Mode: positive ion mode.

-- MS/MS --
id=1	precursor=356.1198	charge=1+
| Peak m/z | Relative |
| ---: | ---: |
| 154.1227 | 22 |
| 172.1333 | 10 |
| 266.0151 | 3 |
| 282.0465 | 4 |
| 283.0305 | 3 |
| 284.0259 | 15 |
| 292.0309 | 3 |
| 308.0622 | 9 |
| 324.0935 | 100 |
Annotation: Formula candidates: C13H26NO6S2+ (score 0.12, explains 88%). Mass differences fit CH4O to 324.0935. Low-mass fragments fit 154.1227 C9H16NO+. Elutes at 520 s.

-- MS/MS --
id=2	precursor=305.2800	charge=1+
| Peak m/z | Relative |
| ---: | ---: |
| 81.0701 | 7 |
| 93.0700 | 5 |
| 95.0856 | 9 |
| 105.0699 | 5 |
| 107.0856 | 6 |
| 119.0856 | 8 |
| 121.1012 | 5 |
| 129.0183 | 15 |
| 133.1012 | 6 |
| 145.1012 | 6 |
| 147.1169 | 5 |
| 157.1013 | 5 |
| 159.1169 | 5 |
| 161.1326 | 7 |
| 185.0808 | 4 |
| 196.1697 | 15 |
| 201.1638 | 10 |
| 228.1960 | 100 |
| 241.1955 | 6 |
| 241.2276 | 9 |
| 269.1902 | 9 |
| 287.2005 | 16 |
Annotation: Formula candidates: C16H37N2O3+ (score 0.12, explains 68%). Low-mass fragments fit 105.0699 C8H9+, 95.0856 C7H11+, 81.0701 C6H9+. Elutes at 521 s.

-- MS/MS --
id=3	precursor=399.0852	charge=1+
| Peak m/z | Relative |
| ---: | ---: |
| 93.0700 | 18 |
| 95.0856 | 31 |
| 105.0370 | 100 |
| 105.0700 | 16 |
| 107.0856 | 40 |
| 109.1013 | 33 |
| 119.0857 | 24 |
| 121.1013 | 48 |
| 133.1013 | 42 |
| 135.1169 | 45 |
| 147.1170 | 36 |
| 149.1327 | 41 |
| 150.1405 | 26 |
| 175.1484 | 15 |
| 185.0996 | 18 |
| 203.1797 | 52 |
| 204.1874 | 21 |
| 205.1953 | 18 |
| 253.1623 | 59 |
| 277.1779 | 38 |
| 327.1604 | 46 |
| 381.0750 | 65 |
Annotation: Mass differences fit H2O to 381.0750. Low-mass fragments fit 149.1327 C11H17+, 147.1170 C11H15+, 135.1169 C10H15+, 133.1013 C10H13+, 119.0857 C9H11+, 109.1013 C8H13+, 107.0856 C8H11+, 105.0700 C8H9+, 95.0856 C7H11+, 93.0700 C7H9+. Elutes at 529 s.

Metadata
Source given for the study: environmental samples
Acquired on: Q Exactive
Study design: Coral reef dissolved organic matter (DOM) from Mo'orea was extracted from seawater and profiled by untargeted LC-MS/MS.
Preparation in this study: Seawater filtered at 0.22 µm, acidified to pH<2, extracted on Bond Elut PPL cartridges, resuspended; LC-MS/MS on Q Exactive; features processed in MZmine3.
Setting: coral reef, Mo'orea
Method: Q Exactive LC-MS/MS, PPL extract
Material: seawater DOM (PPL extract)
Study: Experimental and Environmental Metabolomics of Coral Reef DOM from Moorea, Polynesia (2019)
